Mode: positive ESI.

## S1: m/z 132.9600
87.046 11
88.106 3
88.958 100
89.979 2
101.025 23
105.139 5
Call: Likely inorganic or metal-containing ion. A better scan would help confirm this. Confidence 0.78. Observed at 1135 s.

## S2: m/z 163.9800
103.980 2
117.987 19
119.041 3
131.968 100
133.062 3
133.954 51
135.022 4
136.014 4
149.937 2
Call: Likely inorganic or metal-containing ion. A better scan would help confirm this. Confidence 0.78. Observed at 1143 s.

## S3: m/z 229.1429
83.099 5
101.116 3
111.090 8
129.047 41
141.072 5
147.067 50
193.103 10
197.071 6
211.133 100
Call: Ion formula probably C12H21O4+. A better scan would help confirm this. Confidence 0.81. Observed at 1143 s.
Peaks:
211.133 C12H19O3+ loss of H2O

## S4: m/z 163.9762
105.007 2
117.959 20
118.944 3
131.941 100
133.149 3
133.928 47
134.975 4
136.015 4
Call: Likely inorganic or metal-containing ion. A better scan would help confirm this. Confidence 0.72. Observed at 1145 s.

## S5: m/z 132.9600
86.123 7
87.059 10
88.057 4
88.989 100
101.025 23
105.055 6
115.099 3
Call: Likely inorganic or metal-containing ion. A better scan would help confirm this. Confidence 0.78. Observed at 1159 s.

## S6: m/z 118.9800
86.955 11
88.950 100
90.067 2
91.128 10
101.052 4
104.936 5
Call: Likely inorganic or metal-containing ion. Confidence 0.65. Observed at 1163 s.

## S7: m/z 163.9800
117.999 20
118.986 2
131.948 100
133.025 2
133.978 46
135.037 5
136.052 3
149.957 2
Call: Probably not a sample metabolite as such: iron adduct ion, FeC6H6NO+. Confidence 0.90. Observed at 1174 s.

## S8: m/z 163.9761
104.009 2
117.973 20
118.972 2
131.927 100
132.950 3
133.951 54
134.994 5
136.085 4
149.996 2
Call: Likely inorganic or metal-containing ion. A better scan would help confirm this. Confidence 0.67. Observed at 1179 s.

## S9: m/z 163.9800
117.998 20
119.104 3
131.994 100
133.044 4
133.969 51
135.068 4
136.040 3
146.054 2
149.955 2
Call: Likely inorganic or metal-containing ion. A better scan would help confirm this. Confidence 0.78. Observed at 1196 s.

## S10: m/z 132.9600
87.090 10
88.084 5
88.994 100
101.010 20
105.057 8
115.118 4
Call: Likely inorganic or metal-containing ion. A better scan would help confirm this. Confidence 0.78. Observed at 1199 s.

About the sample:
Organism or sample type: Homo sapiens
Acquired on: LTQ Orbitrap Velos (Thermo Scientific)
Material: maternal plasma
Data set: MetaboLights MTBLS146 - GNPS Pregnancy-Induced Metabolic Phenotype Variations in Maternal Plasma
Keywords: Homo sapiens
Accession: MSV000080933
